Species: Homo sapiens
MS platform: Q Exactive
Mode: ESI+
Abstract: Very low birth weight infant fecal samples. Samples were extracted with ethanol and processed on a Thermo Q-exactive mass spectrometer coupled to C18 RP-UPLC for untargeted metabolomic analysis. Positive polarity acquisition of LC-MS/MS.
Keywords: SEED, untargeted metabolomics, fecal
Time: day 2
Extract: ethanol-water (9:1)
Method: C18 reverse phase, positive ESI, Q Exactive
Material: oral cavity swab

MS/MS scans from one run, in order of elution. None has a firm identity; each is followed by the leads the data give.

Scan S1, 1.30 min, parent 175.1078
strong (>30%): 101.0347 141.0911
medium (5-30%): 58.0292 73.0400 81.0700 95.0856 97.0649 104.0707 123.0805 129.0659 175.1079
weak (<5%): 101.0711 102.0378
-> Likely formula C7H14N2O3 ([M+H]+, ion C7H15N2O3+).
Ranked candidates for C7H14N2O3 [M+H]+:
  4,5-diethoxyimidazolidin-2-one, CCOC1NC(=O)NC1OCC (0.34)
  other (0.66)
Peak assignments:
  m/z 58.0292 C2H4NO+
  m/z 73.0400 C2H5N2O+
  m/z 81.0700 C6H9+ loss of CH6N2O3
  m/z 97.0649 C6H9O+ loss of CH6N2O2
  m/z 101.0347 C3H5N2O2+ loss of C4H10O
  m/z 101.0711 C4H9N2O+ loss of C3H6O2
  m/z 104.0707 C4H10NO2+ loss of C3H5NO
  m/z 129.0659 C5H9N2O2+ loss of C2H6O
  m/z 175.1079 C7H15N2O3+ precursor

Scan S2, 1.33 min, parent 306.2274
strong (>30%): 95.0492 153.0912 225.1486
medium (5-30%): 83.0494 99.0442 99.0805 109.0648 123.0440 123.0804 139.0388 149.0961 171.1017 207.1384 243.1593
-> Best ion formula, uncertain: C15H32NO5+. This ion alone may not settle the call.
Peak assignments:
  m/z 83.0494 C5H7O+
  m/z 95.0492 C6H7O+
  m/z 99.0442 C5H7O2+
  m/z 99.0805 C6H11O+
  m/z 109.0648 C7H9O+
  m/z 123.0440 C7H7O2+
  m/z 139.0388 C7H7O3+
  m/z 149.0961 C10H13O+
  m/z 153.0912 C9H13O2+
  m/z 207.1384 C13H19O2+ loss of C2H13NO3
  m/z 225.1486 C13H21O3+ loss of C2H11NO2
  m/z 243.1593 C13H23O4+ loss of C2H9NO

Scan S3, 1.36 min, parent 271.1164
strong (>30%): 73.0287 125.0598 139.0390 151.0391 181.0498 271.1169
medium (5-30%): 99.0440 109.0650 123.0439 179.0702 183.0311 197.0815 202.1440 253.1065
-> Best ion formula, uncertain: C11H20NaO6+. This ion alone may not settle the call.
Peak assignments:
  m/z 73.0287 C3H5O2+
  m/z 99.0440 C5H7O2+
  m/z 109.0650 C7H9O+
  m/z 123.0439 C7H7O2+
  m/z 125.0598 C7H9O2+
  m/z 139.0390 C7H7O3+
  m/z 151.0391 C8H7O3+
  m/z 179.0702 C10H11O3+ loss of CH9NaO3
  m/z 197.0815 C10H13O4+ loss of CH7NaO2
  m/z 271.1169 C11H20NaO6+ precursor

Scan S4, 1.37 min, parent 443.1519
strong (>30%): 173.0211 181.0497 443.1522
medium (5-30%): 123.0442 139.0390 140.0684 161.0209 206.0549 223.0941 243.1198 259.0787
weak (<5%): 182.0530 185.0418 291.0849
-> Likely formula C18H28O11 ([M+Na]+, ion C18H28NaO11+).
Peak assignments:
  m/z 123.0442 C7H7O2+
  m/z 139.0390 C7H7O3+
  m/z 161.0209 C7H6NaO3+
  m/z 173.0211 C8H6NaO3+
  m/z 181.0497 C9H9O4+
  m/z 185.0418 C6H10NaO5+
  m/z 206.0549 C9H11NaO4+•
  m/z 223.0941 C10H16NaO4+
  m/z 243.1198 C10H20NaO5+
  m/z 259.0787 C9H16NaO7+
  m/z 443.1522 C18H28NaO11+ precursor

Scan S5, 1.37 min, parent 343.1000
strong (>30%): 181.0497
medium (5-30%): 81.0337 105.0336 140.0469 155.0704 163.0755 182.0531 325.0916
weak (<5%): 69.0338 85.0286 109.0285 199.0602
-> [M+H-H2O]+ of C15H20O10; a weak lead is COc1cc(C(=O)OCC2OC(O)C(O)C(O)C2O)cc(OC)c1O or something close to it. Likely class: Tannins.
Ranked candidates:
  COc1cc(C(=O)OCC2OC(O)C(O)C(O)C2O)cc(OC)c1O as [M+H-H2O]+ (0.55)
  Benzoic acid + 1O, 2MeO, O-Hex, COc1cc(C(=O)OC2OC(CO)C(O)C(O)C2O)cc(OC)c1O as [M+H-H2O]+ (0.09)
  COc1cc2cc(OC)c1OC1OC(COC2=O)C(O)C(O)C1O as [M+H]+ (0.03)
  other (0.33)
Peak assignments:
  m/z 81.0337 C5H5O+
  m/z 85.0286 C4H5O2+
  m/z 105.0336 C7H5O+
  m/z 109.0285 C6H5O2+
  m/z 155.0704 C8H11O3+
  m/z 163.0755 C10H11O2+
  m/z 181.0497 C9H9O4+
  m/z 325.0916 C15H17O8+ loss of H2O

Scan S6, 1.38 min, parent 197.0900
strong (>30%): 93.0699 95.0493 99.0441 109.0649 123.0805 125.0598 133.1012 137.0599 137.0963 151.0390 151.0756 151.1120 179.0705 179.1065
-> Best ion formula, uncertain: C7H14N2NaO3+. This ion alone may not settle the call. Some main peaks are unassigned, so the spectrum may be mixed.

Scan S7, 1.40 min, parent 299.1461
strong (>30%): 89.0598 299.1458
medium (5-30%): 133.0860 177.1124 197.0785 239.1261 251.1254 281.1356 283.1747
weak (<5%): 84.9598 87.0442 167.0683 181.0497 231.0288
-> Likely formula C13H24O6 ([M+Na]+, ion C13H24NaO6+). This scan alone may not settle the call.
Peak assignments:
  m/z 87.0442 C4H7O2+
  m/z 89.0598 C4H9O2+
  m/z 133.0860 C6H13O3+
  m/z 167.0683 C7H12NaO3+
  m/z 177.1124 C8H17O4+
  m/z 197.0785 C8H14NaO4+
  m/z 239.1261 C11H20NaO4+ loss of C2H4O2
  m/z 251.1254 C12H20NaO4+ loss of CH4O2
  m/z 281.1356 C13H22NaO5+ loss of H2O
  m/z 299.1458 C13H24NaO6+ precursor

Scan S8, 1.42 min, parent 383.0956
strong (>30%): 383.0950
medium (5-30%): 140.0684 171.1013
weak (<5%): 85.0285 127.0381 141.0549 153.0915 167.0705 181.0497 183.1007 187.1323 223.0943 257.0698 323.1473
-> Likely formula C15H20O10 ([M+Na]+, ion C15H20NaO10+). This scan alone may not settle the call.
Ranked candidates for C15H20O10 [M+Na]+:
  Benzoic acid + 1O, 2MeO, O-Hex, COc1cc(C(=O)OC2OC(CO)C(O)C(O)C2O)cc(OC)c1O (0.09)
  Glucosyringic acid, COc1cc(C(=O)O)cc(OC)c1OC1OC(CO)C(O)C(O)C1O (0.07)
  other (0.84)
Peak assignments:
  m/z 85.0285 C4H5O2+
  m/z 127.0381 C6H7O3+
  m/z 141.0549 C7H9O3+
  m/z 153.0915 C9H13O2+
  m/z 167.0705 C9H11O3+
  m/z 171.1013 C9H15O3+
  m/z 181.0497 C9H9O4+
  m/z 183.1007 C10H15O3+
  m/z 223.0943 C10H16NaO4+
  m/z 383.0950 C15H20NaO10+ precursor

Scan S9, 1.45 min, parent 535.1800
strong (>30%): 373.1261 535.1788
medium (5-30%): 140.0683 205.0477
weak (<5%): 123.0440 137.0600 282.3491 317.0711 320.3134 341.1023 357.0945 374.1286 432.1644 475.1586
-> Best ion formula, uncertain: C24H32NaO12+. This scan alone may not settle the call.
Peak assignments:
  m/z 123.0440 C7H7O2+
  m/z 137.0600 C8H9O2+
  m/z 205.0477 C9H10NaO4+
  m/z 317.0711 C9H17O12+
  m/z 357.0945 C17H18NaO7+
  m/z 373.1261 C18H22NaO7+
  m/z 475.1586 C22H28NaO10+ loss of C2H4O2
  m/z 535.1788 C24H32NaO12+ precursor

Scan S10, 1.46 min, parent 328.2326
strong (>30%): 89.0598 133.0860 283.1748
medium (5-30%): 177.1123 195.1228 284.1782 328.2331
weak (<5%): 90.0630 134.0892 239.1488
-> [M+NH4]+ of C14H30O7; best candidate, uncertain: CCOCCOCCOCCOCCOCCOCCO. Likely class: Organooxygen compounds.
Ranked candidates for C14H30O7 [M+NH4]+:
  CCOCCOCCOCCOCCOCCOCCO (0.63)
  other (0.37)
Peak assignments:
  m/z 89.0598 C4H9O2+
  m/z 133.0860 C6H13O3+
  m/z 177.1123 C8H17O4+
  m/z 195.1228 C8H19O5+
  m/z 239.1488 C10H23O6+ loss of C4H11NO
  m/z 283.1748 C12H27O7+ loss of C2H7N
  m/z 328.2331 C14H34NO7+ precursor

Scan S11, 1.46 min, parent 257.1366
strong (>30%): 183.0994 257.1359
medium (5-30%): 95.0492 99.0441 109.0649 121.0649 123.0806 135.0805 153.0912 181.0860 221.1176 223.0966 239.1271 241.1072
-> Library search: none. Formula: undetermined. Mass differences fit H2O to 239.1271.

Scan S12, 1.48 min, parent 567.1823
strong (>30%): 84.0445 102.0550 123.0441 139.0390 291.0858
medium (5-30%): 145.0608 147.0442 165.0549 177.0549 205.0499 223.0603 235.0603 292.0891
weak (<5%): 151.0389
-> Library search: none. Candidate ion formulas, none certain: C25H31N2O13+ (score 0.20, explains 98%). Fragments with one fitting formula: 102.0550 C4H8NO2+, 84.0445 C4H6NO+. Commonly read as 84.0445 (glutamate or glutamine fragment), though other structures fit.

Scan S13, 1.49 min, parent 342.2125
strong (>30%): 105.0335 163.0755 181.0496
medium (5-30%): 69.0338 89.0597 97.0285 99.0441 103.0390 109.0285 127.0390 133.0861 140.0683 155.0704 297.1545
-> Best ion formula, uncertain: C14H32NO8+.
Peak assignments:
  m/z 69.0338 C4H5O+
  m/z 89.0597 C4H9O2+
  m/z 97.0285 C5H5O2+
  m/z 99.0441 C5H7O2+
  m/z 103.0390 C4H7O3+
  m/z 105.0335 C7H5O+
  m/z 109.0285 C6H5O2+
  m/z 127.0390 C6H7O3+
  m/z 133.0861 C6H13O3+
  m/z 155.0704 C8H11O3+
  m/z 163.0755 C10H11O2+
  m/z 181.0496 C9H9O4+
  m/z 297.1545 C12H25O8+ loss of C2H7N

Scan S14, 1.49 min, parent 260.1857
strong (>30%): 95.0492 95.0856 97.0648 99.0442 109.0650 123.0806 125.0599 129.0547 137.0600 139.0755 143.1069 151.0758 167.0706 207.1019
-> Likely formula C13H22O4 ([M+NH4]+, ion C13H26NO4+). This scan alone may not settle the call.
Peak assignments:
  m/z 95.0492 C6H7O+
  m/z 95.0856 C7H11+
  m/z 97.0648 C6H9O+
  m/z 99.0442 C5H7O2+
  m/z 109.0650 C7H9O+
  m/z 125.0599 C7H9O2+
  m/z 129.0547 C6H9O3+
  m/z 137.0600 C8H9O2+
  m/z 139.0755 C8H11O2+
  m/z 143.1069 C8H15O2+

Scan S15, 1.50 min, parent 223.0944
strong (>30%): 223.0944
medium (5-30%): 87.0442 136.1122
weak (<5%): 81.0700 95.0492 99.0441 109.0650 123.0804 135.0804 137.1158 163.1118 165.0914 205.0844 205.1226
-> Best ion formula, uncertain: C10H16NaO4+.
Peak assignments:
  m/z 81.0700 C6H9+
  m/z 87.0442 C4H7O2+
  m/z 95.0492 C6H7O+
  m/z 99.0441 C5H7O2+
  m/z 109.0650 C7H9O+
  m/z 165.0914 C10H13O2+ loss of H3NaO2
  m/z 205.0844 C10H14NaO3+ loss of H2O
  m/z 223.0944 C10H16NaO4+ precursor

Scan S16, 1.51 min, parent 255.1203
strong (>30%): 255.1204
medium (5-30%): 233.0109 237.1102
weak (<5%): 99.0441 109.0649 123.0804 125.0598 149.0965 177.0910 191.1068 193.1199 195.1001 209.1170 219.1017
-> Likely formula C11H20O5 ([M+Na]+, ion C11H20NaO5+).
Peak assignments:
  m/z 99.0441 C5H7O2+
  m/z 109.0649 C7H9O+
  m/z 125.0598 C7H9O2+
  m/z 149.0965 C10H13O+
  m/z 177.0910 C11H13O2+ loss of H7NaO3
  m/z 193.1199 C10H18NaO2+ loss of CH2O3
  m/z 195.1001 C9H16NaO3+ loss of C2H4O2
  m/z 237.1102 C11H18NaO4+ loss of H2O
  m/z 255.1204 C11H20NaO5+ precursor

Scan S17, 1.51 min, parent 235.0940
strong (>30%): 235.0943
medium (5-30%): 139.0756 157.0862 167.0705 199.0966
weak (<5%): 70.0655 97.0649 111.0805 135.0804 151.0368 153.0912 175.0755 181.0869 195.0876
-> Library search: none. Formula: undetermined. Fragments with one fitting formula: 70.0655 C4H8N+. Commonly read as 70.0655 (proline immonium), though other structures fit.

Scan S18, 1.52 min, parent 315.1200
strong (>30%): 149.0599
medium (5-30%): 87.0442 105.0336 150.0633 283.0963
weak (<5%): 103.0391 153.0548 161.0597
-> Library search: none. Formula: undetermined. Fragments with one fitting formula: 87.0442 C4H7O2+.

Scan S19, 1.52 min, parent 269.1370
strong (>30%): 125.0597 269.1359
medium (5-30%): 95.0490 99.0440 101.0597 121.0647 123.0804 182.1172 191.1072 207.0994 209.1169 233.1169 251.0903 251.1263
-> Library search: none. Formula: undetermined. Mass differences fit H2O to 251.1263, 2 H2O to 233.1169, C2H4O2 to 209.1169.

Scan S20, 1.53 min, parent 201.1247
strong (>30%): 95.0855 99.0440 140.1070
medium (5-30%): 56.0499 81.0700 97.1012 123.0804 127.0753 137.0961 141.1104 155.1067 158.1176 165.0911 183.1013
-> Best ion formula, uncertain: C9H17N2O3+. This scan alone may not settle the call.
Peak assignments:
  m/z 56.0499 C3H6N+
  m/z 81.0700 C6H9+
  m/z 95.0855 C7H11+
  m/z 97.1012 C7H13+
  m/z 99.0440 C5H7O2+
  m/z 127.0753 C7H11O2+ loss of C2H6N2O
  m/z 140.1070 C8H14NO+ loss of CH3NO2
  m/z 158.1176 C8H16NO2+ loss of HNCO

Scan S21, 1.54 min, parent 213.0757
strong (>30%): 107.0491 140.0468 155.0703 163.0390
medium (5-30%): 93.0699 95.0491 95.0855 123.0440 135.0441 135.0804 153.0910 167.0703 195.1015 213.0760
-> [M+H]+ of C10H12O5; best candidate, uncertain: Danielone, COc1cc(C(=O)CO)cc(OC)c1O.
Ranked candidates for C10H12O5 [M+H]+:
  Danielone, COc1cc(C(=O)CO)cc(OC)c1O (0.65)
  other (0.35)
Peak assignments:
  m/z 93.0699 C7H9+
  m/z 95.0491 C6H7O+
  m/z 95.0855 C7H11+
  m/z 107.0491 C7H7O+
  m/z 123.0440 C7H7O2+ loss of C3H6O3
  m/z 135.0441 C8H7O2+ loss of C2H6O3
  m/z 140.0468 C7H8O3+•
  m/z 155.0703 C8H11O3+ loss of C2H2O2
  m/z 163.0390 C9H7O3+ loss of CH6O2
  m/z 167.0703 C9H11O3+ loss of CH2O2
  m/z 213.0760 C10H13O5+ precursor

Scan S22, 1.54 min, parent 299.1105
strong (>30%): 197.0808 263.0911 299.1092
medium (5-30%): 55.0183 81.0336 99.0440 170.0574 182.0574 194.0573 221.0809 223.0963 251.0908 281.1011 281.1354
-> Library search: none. Candidate ion formulas, none certain: C14H19O7+ (score 0.62, explains 90%). If right, neutral C14H18O7, [M+H]+. Assuming C14H19O7+: peaks explained: 281.1011 C14H17O6+, 263.0911 C14H15O5+, 251.0908 C13H15O5+, 223.0963 C12H15O4+, 221.0809 C12H13O4+, 197.0808 C10H13O4+, 99.0440 C5H7O2+, 81.0336 C5H5O+, 55.0183 C3H3O+. Mass differences fit H2O to 281.1011.

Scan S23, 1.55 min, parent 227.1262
strong (>30%): 109.1012 123.0804 125.0597 127.1117 167.0704 227.1256
medium (5-30%): 71.0494 93.0699 99.0441 107.0855 121.1012 151.1118 167.1067 209.1537
-> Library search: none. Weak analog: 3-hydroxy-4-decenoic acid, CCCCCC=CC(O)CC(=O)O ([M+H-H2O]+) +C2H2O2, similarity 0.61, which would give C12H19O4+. Candidate ion formulas, none certain: C12H19O4+ (score 0.80, explains 87%). Assuming C12H19O4+: assigned ions: 167.1067 C10H15O2+, 167.0704 C9H11O3+, 151.1118 C10H15O+, 127.1117 C8H15O+, 125.0597 C7H9O2+, 109.1012 C8H13+, 107.0855 C8H11+, 99.0441 C5H7O2+, 93.0699 C7H9+, 71.0494 C4H7O+.

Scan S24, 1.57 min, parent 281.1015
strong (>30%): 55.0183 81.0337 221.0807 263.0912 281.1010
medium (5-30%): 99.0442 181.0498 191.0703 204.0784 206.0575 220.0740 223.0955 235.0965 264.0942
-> Best ion formula, uncertain: C12H18NaO6+. This ion alone may not settle the call.
Peak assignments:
  m/z 55.0183 C3H3O+
  m/z 81.0337 C5H5O+
  m/z 99.0442 C5H7O2+
  m/z 181.0498 C9H9O4+
  m/z 191.0703 C11H11O3+ loss of CH7NaO3
  m/z 204.0784 C12H12O3+•
  m/z 221.0807 C12H13O4+ loss of H5NaO2
  m/z 281.1010 C12H18NaO6+ precursor

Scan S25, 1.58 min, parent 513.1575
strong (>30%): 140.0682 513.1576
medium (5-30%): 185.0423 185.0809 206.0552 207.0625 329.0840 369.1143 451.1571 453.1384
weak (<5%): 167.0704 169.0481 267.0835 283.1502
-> Likely formula C21H30O13 ([M+Na]+, ion C21H30NaO13+). Likely class: Saccharolipids.
Ranked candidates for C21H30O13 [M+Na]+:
  COc1cc(CO)cc(OC)c1OC1OC(COC(=O)CC(C)(O)CC(=O)O)C(O)C(O)C1O (in silico) (0.15)
  COc1cc(OC2OC(COC(=O)CC(C)(O)CC(=O)O)C(O)C(O)C2O)cc(OC)c1OC (in silico) (0.06)
  other (0.79)
Peak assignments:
  m/z 167.0704 C9H11O3+
  m/z 169.0481 C6H10NaO4+
  m/z 185.0423 C6H10NaO5+
  m/z 185.0809 C9H13O4+
  m/z 206.0552 C9H11NaO4+•
  m/z 207.0625 C9H12NaO4+
  m/z 267.0835 C11H16NaO6+
  m/z 283.1502 C13H24NaO5+
  m/z 329.0840 C12H18NaO9+
  m/z 369.1143 C15H22NaO9+
  m/z 451.1571 C20H28NaO10+ loss of CH2O3
  m/z 513.1576 C21H30NaO13+ precursor

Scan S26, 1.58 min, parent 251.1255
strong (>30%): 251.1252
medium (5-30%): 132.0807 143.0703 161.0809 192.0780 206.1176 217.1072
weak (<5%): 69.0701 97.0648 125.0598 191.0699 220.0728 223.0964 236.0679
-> Best ion formula, uncertain: C12H20NaO4+.

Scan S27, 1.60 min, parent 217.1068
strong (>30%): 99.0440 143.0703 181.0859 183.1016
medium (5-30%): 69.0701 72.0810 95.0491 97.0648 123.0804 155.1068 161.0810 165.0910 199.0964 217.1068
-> Likely formula C10H16O5 ([M+H]+, ion C10H17O5+).
Peak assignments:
  m/z 69.0701 C5H9+
  m/z 95.0491 C6H7O+
  m/z 97.0648 C6H9O+
  m/z 99.0440 C5H7O2+
  m/z 143.0703 C7H11O3+ loss of C3H6O2
  m/z 155.1068 C9H15O2+ loss of CH2O3
  m/z 161.0810 C7H13O4+ loss of C3H4O
  m/z 181.0859 C10H13O3+ loss of 2 H2O
  m/z 199.0964 C10H15O4+ loss of H2O
  m/z 217.1068 C10H17O5+ precursor

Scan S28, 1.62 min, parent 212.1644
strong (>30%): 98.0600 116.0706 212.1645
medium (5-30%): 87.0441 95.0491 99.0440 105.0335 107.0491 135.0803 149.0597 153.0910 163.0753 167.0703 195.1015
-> Likely formula C12H21NO2 ([M+H]+, ion C12H22NO2+).
Peak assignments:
  m/z 87.0441 C4H7O2+
  m/z 95.0491 C6H7O+
  m/z 98.0600 C5H8NO+
  m/z 99.0440 C5H7O2+
  m/z 105.0335 C7H5O+
  m/z 107.0491 C7H7O+
  m/z 116.0706 C5H10NO2+ loss of C7H12
  m/z 153.0910 C9H13O2+ loss of C3H9N
  m/z 212.1645 C12H22NO2+ precursor

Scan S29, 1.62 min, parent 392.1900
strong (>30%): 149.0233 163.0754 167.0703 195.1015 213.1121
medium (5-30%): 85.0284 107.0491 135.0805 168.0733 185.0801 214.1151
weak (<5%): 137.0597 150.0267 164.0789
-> [M+NH4]+ of C17H26O9; a weak lead is Dihydrosyringin, COc1cc(CCCO)cc(OC)c1OC1OC(CO)C(O)C(O)C1O or something close to it. Likely class: Organooxygen compounds.
Ranked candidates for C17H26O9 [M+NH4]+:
  Dihydrosyringin, COc1cc(CCCO)cc(OC)c1OC1OC(CO)C(O)C(O)C1O (0.62)
  other (0.38)
Peak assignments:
  m/z 85.0284 C4H5O2+
  m/z 107.0491 C7H7O+
  m/z 137.0597 C8H9O2+
  m/z 149.0233 C8H5O3+
  m/z 163.0754 C10H11O2+
  m/z 167.0703 C9H11O3+
  m/z 185.0801 C9H13O4+
  m/z 195.1015 C11H15O3+
  m/z 213.1121 C11H17O4+
